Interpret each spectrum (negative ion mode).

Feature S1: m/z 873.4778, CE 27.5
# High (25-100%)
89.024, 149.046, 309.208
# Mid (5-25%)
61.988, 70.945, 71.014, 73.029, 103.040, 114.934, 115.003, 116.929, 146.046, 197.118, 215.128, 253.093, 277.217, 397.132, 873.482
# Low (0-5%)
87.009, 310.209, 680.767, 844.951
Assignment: Fragments with one fitting formula: 103.040 C4H7O3-, 89.024 C3H5O3-, 73.029 C3H5O2-, 71.014 C3H3O2-. Often a marker: 89.024 (lactate); isomers are possible. No formula scored well. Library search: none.

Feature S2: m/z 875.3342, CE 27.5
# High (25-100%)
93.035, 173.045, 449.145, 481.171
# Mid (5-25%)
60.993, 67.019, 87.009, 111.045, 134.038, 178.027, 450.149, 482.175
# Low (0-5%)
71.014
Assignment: Fragments with one fitting formula: 111.045 C6H7O2-, 93.035 C6H5O-, 87.009 C3H3O3-, 67.019 C4H3O-. Often a marker: 93.035 (phenolate); isomers are possible. No formula scored well. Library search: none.

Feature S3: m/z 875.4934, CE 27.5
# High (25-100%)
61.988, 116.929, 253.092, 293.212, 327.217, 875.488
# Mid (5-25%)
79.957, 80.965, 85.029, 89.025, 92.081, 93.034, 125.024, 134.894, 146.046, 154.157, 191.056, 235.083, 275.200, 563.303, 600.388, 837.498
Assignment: Fragments with one fitting formula: 89.025 C3H5O3-, 85.029 C4H5O2-. No formula scored well. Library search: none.

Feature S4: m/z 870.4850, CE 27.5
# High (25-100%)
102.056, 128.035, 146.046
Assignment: Fragments with one fitting formula: 128.035 C5H6NO3-, 102.056 C4H8NO2-. No formula scored well. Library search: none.

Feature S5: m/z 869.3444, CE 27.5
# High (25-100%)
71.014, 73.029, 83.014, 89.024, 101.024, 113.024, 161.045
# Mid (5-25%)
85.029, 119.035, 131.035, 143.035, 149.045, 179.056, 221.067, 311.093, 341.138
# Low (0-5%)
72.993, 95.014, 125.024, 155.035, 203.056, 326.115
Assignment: Fragments with one fitting formula: 113.024 C5H5O3-, 101.024 C4H5O3-, 89.024 C3H5O3-, 85.029 C4H5O2-, 83.014 C4H3O2-, 73.029 C3H5O2-, 71.014 C3H3O2-. Often a marker: 113.024 (hexuronic acid or hexose fragment), 89.024 (lactate); isomers are possible. No formula scored well. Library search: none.

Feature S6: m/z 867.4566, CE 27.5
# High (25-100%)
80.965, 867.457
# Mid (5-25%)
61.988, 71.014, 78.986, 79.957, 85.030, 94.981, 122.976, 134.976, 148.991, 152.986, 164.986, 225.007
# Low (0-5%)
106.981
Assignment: Fragments with one fitting formula: 85.030 C4H5O2-, 71.014 C3H3O2-. No formula scored well. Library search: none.

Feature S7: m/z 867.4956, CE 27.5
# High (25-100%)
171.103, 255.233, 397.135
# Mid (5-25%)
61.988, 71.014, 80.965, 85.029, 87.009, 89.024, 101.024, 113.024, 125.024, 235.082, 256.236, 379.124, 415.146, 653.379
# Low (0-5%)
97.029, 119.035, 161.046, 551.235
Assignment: Best ion formula, uncertain: C42H75O18-.
Peak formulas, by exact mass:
- 71.014: C3H3O2-
- 85.029: C4H5O2-
- 87.009: C3H3O3-
- 89.024: C3H5O3-
- 97.029: C5H5O2-
- 101.024: C4H5O3-
- 113.024: C5H5O3-
- 119.035: C4H7O4-
- 125.024: C6H5O3-
- 161.046: C6H9O5-
- 171.103: C9H15O3-
- 255.233: C16H31O2-
- 551.235: C24H39O14-
- 653.379: C31H57O14-

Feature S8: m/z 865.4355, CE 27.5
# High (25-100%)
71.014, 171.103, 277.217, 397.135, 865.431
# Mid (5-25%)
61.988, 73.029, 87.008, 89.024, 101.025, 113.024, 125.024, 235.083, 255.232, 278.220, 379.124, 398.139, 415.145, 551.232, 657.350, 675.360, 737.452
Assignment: Fragments with one fitting formula: 113.024 C5H5O3-, 101.025 C4H5O3-, 89.024 C3H5O3-, 73.029 C3H5O2-, 71.014 C3H3O2-. No formula scored well. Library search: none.

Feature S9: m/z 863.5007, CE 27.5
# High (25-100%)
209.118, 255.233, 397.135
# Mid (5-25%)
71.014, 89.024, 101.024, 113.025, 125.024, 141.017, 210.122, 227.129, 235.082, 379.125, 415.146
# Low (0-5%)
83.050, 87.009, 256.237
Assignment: Best ion formula, uncertain: C43H75O17-.
Peak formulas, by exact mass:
- 71.014: C3H3O2-
- 83.050: C5H7O-
- 87.009: C3H3O3-
- 89.024: C3H5O3-
- 101.024: C4H5O3-
- 113.025: C5H5O3-
- 125.024: C6H5O3-
- 209.118: C12H17O3-
- 227.129: C12H19O4-
- 255.233: C16H31O2-
- 379.125: C15H23O11-
- 415.146: C15H27O13-

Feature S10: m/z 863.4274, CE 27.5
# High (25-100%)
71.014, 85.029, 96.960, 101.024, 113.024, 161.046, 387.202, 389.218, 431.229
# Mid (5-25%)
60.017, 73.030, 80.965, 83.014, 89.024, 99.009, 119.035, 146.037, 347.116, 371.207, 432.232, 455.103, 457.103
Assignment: Fragments with one fitting formula: 113.024 C5H5O3-, 101.024 C4H5O3-, 99.009 C4H3O3-, 89.024 C3H5O3-, 85.029 C4H5O2-, 83.014 C4H3O2-, 73.030 C3H5O2-, 71.014 C3H3O2-. Often a marker: 113.024 (hexuronic acid or hexose fragment), 89.024 (lactate); isomers are possible. No formula scored well. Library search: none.

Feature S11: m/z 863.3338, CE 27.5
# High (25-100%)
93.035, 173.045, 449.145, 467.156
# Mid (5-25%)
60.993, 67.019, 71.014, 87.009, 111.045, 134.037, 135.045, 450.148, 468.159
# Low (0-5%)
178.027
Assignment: Fragments with one fitting formula: 111.045 C6H7O2-, 93.035 C6H5O-, 87.009 C3H3O3-, 71.014 C3H3O2-, 67.019 C4H3O-. Often a marker: 93.035 (phenolate); isomers are possible. No formula scored well. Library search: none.

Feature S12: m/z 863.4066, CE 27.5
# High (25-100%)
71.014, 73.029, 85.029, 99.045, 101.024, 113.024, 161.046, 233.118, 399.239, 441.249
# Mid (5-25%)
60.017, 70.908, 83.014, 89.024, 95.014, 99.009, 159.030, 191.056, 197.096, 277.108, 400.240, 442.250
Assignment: Fragments with one fitting formula: 113.024 C5H5O3-, 101.024 C4H5O3-, 99.045 C5H7O2-, 99.009 C4H3O3-, 95.014 C5H3O2-, 89.024 C3H5O3-, 85.029 C4H5O2-, 83.014 C4H3O2-, 73.029 C3H5O2-, 71.014 C3H3O2-. Often a marker: 113.024 (hexuronic acid or hexose fragment); isomers are possible. No formula scored well. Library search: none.

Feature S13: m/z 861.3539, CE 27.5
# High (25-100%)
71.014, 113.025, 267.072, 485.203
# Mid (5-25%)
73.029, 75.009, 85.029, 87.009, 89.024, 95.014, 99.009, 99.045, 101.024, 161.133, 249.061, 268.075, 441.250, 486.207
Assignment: Fragments with one fitting formula: 113.025 C5H5O3-, 101.024 C4H5O3-, 99.045 C5H7O2-, 99.009 C4H3O3-, 95.014 C5H3O2-, 89.024 C3H5O3-, 87.009 C3H3O3-, 85.029 C4H5O2-, 75.009 C2H3O3-, 73.029 C3H5O2-, 71.014 C3H3O2-. Often a marker: 113.025 (hexuronic acid or hexose fragment); isomers are possible. No formula scored well. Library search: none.

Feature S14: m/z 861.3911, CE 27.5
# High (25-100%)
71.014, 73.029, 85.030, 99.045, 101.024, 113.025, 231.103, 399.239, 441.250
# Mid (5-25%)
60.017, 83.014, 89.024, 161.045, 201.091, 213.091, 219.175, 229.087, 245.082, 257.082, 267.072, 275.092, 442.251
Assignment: Fragments with one fitting formula: 113.025 C5H5O3-, 101.024 C4H5O3-, 99.045 C5H7O2-, 89.024 C3H5O3-, 85.030 C4H5O2-, 83.014 C4H3O2-, 73.029 C3H5O2-, 71.014 C3H3O2-. Often a marker: 113.025 (hexuronic acid or hexose fragment), 89.024 (lactate); isomers are possible. No formula scored well. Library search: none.

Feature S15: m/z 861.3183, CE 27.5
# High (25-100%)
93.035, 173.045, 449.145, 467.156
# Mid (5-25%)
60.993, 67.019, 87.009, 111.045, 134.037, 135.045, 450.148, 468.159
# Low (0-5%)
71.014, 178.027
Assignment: Fragments with one fitting formula: 111.045 C6H7O2-, 93.035 C6H5O-, 87.009 C3H3O3-, 67.019 C4H3O-. Often a marker: 93.035 (phenolate); isomers are possible. No formula scored well. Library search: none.

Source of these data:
Species named by the depositors: Helianthus annuus
Instrument: Q Exactive
Data set: Reference metabolome of Helianthus annuus, several tissues, redundant spectra removed
